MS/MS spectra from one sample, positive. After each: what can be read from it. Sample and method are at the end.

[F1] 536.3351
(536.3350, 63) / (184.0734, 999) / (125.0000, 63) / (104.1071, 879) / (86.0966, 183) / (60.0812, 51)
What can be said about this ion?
Assigned ions: 184.0734 C5H15NO4P+, 104.1071 C5H14NO+, 86.0966 C5H12N+. A weak lead: LPC 18:2;O, C26H50NO8P, [M+H]+. tR 594 s.

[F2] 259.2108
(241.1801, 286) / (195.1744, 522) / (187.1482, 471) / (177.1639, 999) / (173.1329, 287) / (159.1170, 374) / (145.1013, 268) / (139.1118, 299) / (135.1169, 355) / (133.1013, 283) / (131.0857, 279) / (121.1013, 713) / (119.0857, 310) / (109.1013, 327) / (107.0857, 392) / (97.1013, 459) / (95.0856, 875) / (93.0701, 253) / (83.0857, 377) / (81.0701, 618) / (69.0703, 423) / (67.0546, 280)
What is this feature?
Low-mass fragments fit 97.1013 C7H13+, 83.0857 C6H11+, 69.0703 C5H9+. tR 595 s.

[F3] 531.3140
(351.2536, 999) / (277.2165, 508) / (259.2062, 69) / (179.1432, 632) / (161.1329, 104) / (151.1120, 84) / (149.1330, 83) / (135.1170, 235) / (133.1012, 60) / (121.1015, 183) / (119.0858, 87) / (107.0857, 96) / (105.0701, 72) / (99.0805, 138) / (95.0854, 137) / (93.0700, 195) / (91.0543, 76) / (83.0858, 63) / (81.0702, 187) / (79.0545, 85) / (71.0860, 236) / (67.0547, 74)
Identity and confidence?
Assigned ions: 351.2536 C21H35O4+, 179.1432 C12H19O+. A weak lead: MGMG 18:3;O, C27H46O10, [M+H]+. tR 597 s.

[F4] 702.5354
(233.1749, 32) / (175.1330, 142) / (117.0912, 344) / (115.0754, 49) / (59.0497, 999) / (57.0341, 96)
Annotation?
Best ion formula, uncertain: C35H76NO12+. Class: Organooxygen compounds. tR 597 s.

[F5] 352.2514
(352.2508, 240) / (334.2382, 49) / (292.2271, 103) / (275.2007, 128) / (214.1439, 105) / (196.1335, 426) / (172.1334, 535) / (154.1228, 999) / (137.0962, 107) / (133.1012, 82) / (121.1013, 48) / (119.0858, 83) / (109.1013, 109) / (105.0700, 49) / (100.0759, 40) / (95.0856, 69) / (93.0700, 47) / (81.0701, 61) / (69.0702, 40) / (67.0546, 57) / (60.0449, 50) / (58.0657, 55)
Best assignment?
Low-mass fragments fit 137.0962 C9H13O+, 119.0858 C9H11+, 109.1013 C8H13+. Tentative formulas, best first: C17H38NO4S+ (73% of fragment height). tR 598 s.

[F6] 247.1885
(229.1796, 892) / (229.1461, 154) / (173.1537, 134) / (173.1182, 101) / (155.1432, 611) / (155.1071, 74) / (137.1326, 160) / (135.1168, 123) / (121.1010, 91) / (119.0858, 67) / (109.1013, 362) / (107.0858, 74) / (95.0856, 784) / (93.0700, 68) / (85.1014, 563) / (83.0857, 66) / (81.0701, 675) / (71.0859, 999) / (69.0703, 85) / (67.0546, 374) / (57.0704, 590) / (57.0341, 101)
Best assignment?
Low-mass fragments fit 173.1537 C10H21O2+. tR 600 s.

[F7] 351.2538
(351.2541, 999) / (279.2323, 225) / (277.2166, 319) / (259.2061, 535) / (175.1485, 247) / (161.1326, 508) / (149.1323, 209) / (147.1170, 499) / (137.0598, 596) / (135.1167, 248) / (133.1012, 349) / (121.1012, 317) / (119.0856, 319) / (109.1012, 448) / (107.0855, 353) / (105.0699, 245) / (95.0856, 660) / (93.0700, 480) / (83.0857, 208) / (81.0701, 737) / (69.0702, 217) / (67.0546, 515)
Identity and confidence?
Assigned ions: 95.0856 C7H11+, 81.0701 C6H9+. C21H35O4+; most likely C21H34O4 as [M+H]+. No structure assigned. tR 602 s.

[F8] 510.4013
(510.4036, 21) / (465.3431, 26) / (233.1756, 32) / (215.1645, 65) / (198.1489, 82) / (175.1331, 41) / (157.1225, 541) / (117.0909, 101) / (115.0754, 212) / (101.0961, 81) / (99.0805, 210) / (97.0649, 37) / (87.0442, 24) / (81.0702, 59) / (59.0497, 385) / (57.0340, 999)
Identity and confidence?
Main product ions: 157.1225 C9H17O2+, 115.0754 C6H11O2+, 59.0497 C3H7O+, 57.0340 C3H5O+. C26H56NO8+; most likely C26H52O8 as [M+NH4]+. No structure assigned. tR 604 s.
Candidates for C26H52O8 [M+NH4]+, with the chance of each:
- 8% C=CCOCC(C)OCC(C)OCC(C)OCC(C)OCC(C)OCC(C)OCC(C)OCC (in silico)
- 4% C=CCOC(C)COC(C)COC(C)COC(C)COC(C)COC(C)COC(C)COCC (in silico)
- 88% not listed

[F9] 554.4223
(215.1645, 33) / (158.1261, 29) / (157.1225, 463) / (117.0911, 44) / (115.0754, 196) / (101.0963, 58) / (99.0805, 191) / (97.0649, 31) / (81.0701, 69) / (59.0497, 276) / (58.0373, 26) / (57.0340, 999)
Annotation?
Low-mass fragments fit 157.1225 C9H17O2+, 59.0497 C3H7O+, 57.0340 C3H5O+. Tentative formulas, best first: C35H56NO4+ (94% of fragment height). tR 605 s.

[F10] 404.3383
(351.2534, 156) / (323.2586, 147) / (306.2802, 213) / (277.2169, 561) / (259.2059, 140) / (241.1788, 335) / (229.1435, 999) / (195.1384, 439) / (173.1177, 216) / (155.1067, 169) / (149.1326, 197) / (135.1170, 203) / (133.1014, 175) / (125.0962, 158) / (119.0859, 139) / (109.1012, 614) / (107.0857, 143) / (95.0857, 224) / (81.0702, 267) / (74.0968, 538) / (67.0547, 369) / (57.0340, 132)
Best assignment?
Low-mass fragments fit 109.1012 C8H13+, 74.0968 C4H12N+, 67.0547 C5H7+. Tentative formulas, best first: C22H46NO5+ (71% of fragment height). tR 607 s.

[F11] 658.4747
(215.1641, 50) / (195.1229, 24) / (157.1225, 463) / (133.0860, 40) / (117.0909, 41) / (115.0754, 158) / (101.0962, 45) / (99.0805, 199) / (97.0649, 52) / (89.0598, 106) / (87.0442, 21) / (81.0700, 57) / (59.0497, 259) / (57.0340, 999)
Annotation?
Fragment formulas: 157.1225 C9H17O2+, 99.0805 C6H11O+, 59.0497 C3H7O+, 57.0340 C3H5O+. C32H68NO12+; most likely C32H64O12 as [M+NH4]+. No structure assigned. Class: Organooxygen compounds. tR 607 s.

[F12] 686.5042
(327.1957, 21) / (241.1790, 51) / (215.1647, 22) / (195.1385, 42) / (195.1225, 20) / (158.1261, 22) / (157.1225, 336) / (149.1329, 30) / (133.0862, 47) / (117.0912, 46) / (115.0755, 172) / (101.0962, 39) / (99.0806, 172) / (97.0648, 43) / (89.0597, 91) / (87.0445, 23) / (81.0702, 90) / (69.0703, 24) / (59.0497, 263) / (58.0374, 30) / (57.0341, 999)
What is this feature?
Peaks explained: 157.1225 C9H17O2+, 115.0755 C6H11O2+, 99.0806 C6H11O+, 89.0597 C4H9O2+, 59.0497 C3H7O+, 57.0341 C3H5O+. C34H72NO12+; most likely C34H68O12 as [M+NH4]+. No structure assigned. tR 608 s.

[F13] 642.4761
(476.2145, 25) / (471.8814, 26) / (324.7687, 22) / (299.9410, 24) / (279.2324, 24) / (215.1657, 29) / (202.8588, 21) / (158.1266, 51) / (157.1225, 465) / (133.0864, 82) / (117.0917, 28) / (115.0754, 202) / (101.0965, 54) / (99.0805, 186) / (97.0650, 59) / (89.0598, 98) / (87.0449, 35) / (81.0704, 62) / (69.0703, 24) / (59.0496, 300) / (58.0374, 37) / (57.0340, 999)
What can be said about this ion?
Main product ions: 157.1225 C9H17O2+, 59.0496 C3H7O+, 57.0340 C3H5O+. C32H68NO11+; most likely C32H64O11 as [M+NH4]+. No structure assigned. tR 608 s.
Candidates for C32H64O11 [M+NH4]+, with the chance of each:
- 15% C=COC(C)COC(C)COC(C)COC(C)COC(C)COC(C)COC(C)COC(C)COC(C)COC(C)CO
- 5% C=CCOC(C)COC(C)COC(C)COC(C)COC(C)COC(C)COC(C)COC(C)COC(C)COCCO (in silico)
- 4% C=COCC(C)OCC(C)OCC(C)OCC(C)OCC(C)OCC(C)OCC(C)OCC(C)OCC(C)OCC(C)O (in silico)
- 76% not listed

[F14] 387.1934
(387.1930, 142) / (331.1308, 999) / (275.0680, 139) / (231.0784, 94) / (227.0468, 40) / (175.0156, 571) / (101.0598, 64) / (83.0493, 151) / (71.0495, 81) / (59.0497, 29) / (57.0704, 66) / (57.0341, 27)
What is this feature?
Mass differences fit C4H8 to 331.1308. Best ion formula, uncertain: C21H27N2O5+. tR 611 s.

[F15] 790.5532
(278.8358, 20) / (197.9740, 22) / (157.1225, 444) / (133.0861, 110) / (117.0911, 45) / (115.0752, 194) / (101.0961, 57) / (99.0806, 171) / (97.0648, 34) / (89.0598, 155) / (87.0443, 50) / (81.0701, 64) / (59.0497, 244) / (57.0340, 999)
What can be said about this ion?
Fragments: 157.1225 C9H17O2+, 115.0752 C6H11O2+, 99.0806 C6H11O+, 89.0598 C4H9O2+, 59.0497 C3H7O+, 57.0340 C3H5O+. C38H80NO15+; most likely C38H76O15 as [M+NH4]+. No structure assigned. tR 612 s.

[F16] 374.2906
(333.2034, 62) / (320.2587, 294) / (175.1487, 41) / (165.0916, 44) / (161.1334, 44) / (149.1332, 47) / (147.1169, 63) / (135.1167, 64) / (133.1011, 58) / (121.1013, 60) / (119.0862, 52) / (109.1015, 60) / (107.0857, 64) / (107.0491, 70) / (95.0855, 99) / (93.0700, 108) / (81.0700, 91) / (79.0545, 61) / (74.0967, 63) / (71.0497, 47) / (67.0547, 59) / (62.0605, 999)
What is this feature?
Mass differences fit 3 H2O to 320.2587. Main product ions: 320.2587 C20H34NO2+, 93.0700 C7H9+, 62.0605 C2H8NO+. C20H40NO5+; most likely C20H39NO5 as [M+H]+. No structure assigned. Class: Organonitrogen compounds. tR 613 s.

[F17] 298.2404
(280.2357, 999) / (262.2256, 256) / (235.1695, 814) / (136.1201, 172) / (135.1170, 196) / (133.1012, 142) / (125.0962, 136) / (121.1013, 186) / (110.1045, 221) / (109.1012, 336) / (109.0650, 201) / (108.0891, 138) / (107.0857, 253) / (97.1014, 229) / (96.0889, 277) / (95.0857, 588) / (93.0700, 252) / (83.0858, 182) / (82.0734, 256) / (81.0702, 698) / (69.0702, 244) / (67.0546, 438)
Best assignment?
Low-mass fragments fit 95.0857 C7H11+, 81.0702 C6H9+, 67.0546 C5H7+. tR 615 s.

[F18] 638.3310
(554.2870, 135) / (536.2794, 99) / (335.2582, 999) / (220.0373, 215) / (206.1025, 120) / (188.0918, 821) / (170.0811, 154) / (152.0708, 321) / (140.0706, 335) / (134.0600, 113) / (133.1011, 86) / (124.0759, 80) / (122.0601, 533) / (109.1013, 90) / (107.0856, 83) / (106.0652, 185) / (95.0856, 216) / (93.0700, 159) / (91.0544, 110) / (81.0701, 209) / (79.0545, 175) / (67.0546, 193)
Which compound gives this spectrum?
Fragments: 335.2582 C21H35O3+, 188.0918 C8H14NO4+. Tentatively Hexosyl LPE 18:3, CCC=CCC=CCC=CCCCCCCCC(=O)OC(CO)COP(=O)(O)OCCNC1OC(CO)C(O)C(O)C1O or a related isomer (C29H52NO12P, [M+H]+). Class: Glycerophospholipids. tR 617 s.

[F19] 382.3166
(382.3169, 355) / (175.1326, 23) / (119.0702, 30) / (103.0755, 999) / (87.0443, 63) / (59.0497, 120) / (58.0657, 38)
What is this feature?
Assigned ions: 103.0755 C5H11O2+, 87.0443 C4H7O2+, 59.0497 C3H7O+. Best ion formula, uncertain: C19H44NO6+. tR 620 s.
Candidates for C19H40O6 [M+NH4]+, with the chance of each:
- 40% CCCCCCCCOCCOCCOCCOCCOCCOC
- 60% not listed

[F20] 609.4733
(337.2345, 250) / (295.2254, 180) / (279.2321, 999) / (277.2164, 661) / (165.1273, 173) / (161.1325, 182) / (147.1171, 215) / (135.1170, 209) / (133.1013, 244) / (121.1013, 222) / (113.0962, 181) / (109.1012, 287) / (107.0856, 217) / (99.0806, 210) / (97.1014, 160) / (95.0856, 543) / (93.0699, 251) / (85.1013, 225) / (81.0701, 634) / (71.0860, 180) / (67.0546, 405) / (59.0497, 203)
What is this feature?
Tentative formulas, best first: C36H65O7+ (92% of fragment height). If right, neutral C36H64O7, [M+H]+. Assuming C36H65O7+: fragment formulas: 279.2321 C18H31O2+, 277.2164 C18H29O2+, 109.1012 C8H13+, 95.0856 C7H11+, 81.0701 C6H9+, 67.0546 C5H7+. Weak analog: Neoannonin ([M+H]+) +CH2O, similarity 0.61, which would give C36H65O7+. tR 622 s.

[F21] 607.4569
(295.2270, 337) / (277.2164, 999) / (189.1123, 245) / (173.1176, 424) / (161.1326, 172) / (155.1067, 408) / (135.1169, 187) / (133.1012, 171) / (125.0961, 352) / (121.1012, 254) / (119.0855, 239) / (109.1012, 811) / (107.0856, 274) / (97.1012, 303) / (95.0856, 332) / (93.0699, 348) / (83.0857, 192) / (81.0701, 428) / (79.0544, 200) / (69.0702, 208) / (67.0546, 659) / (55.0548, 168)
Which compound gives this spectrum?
Tentative formulas, best first: C36H63O7+ (100% of fragment height). If right, neutral C36H62O7, [M+H]+. Assuming C36H63O7+: fragment formulas: 277.2164 C18H29O2+, 109.1012 C8H13+. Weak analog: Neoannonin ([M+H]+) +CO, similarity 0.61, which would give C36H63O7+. tR 625 s.

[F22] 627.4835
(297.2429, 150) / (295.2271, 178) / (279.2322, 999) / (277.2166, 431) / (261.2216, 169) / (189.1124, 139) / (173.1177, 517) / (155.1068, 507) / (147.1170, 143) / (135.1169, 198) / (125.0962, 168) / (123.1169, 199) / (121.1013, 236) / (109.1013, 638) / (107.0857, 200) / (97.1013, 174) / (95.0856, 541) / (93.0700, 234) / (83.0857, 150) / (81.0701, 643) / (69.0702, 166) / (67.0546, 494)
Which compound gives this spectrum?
Tentative formulas, best first: C36H67O8+ (100% of fragment height). If right, neutral C36H66O8, [M+H]+. Assuming C36H67O8+: assigned ions: 279.2322 C18H31O2+, 109.1013 C8H13+, 95.0856 C7H11+, 81.0701 C6H9+. tR 625 s.

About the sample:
Mass spectrometer: Q Exactive
Material: Burger
Extract: methanol-water 1:1
Method: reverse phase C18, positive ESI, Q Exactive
Dataset: Burger ingredients common human diet
Keywords: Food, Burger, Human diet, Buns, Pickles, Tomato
